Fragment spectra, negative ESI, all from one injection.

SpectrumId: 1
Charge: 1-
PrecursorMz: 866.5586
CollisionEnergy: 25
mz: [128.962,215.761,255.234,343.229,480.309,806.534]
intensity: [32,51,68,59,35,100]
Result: Ion formula C47H81NO11P-; adduct and structure open. Likely class: Glycerophospholipids. Estimated probability 0.99. tR 418 s.
Annotated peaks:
  480.309: C27H44O7-•
  343.229: C22H31O3-
  255.234: C16H31O2-
  128.962: C3NO3P-•

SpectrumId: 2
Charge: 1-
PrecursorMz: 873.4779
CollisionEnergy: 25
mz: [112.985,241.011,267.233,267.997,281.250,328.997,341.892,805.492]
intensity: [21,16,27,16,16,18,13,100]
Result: Tentative composition C42H75NaO15P-. Another ion of the same compound would help confirm this. tR 417 s.

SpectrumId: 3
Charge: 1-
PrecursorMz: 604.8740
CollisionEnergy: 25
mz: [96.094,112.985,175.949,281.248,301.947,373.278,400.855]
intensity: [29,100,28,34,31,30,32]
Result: Likely inorganic or metal-containing ion. Estimated probability 0.65. tR 418 s.

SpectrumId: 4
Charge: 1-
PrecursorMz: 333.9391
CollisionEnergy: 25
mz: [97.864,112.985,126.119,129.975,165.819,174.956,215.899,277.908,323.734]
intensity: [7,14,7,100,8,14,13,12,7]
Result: Likely inorganic or metal-containing ion. Estimated probability 0.80. tR 418 s.

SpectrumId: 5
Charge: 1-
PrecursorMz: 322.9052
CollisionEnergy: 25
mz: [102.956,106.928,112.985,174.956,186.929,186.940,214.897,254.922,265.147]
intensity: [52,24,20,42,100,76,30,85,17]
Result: Likely inorganic or metal-containing ion. Estimated probability 0.80. tR 418 s.

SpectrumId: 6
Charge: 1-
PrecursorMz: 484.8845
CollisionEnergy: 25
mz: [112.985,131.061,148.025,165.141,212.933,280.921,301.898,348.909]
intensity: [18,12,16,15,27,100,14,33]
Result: Likely inorganic or metal-containing ion. Estimated probability 0.80. tR 418 s.

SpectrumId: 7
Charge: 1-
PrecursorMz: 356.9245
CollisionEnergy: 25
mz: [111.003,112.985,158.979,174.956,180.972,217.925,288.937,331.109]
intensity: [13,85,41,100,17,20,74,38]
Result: Likely inorganic or metal-containing ion. Estimated probability 0.80. The spectrum may be mixed. tR 416 s.

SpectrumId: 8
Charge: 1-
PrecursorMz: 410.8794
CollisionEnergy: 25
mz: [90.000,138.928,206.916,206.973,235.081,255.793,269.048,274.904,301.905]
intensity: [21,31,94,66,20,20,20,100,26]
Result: Likely inorganic or metal-containing ion. Estimated probability 0.80. tR 418 s.

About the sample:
Organism: Homo sapiens
Mass spectrometer: ABI Sciex 6600 TripleTOF
Study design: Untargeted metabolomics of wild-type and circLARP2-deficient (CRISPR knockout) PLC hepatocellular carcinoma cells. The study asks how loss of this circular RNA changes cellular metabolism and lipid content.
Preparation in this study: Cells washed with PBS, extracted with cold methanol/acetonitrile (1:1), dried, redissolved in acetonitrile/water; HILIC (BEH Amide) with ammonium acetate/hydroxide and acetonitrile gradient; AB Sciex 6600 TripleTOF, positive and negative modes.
Genotype: wild type
Material: Cultured cells
Strain: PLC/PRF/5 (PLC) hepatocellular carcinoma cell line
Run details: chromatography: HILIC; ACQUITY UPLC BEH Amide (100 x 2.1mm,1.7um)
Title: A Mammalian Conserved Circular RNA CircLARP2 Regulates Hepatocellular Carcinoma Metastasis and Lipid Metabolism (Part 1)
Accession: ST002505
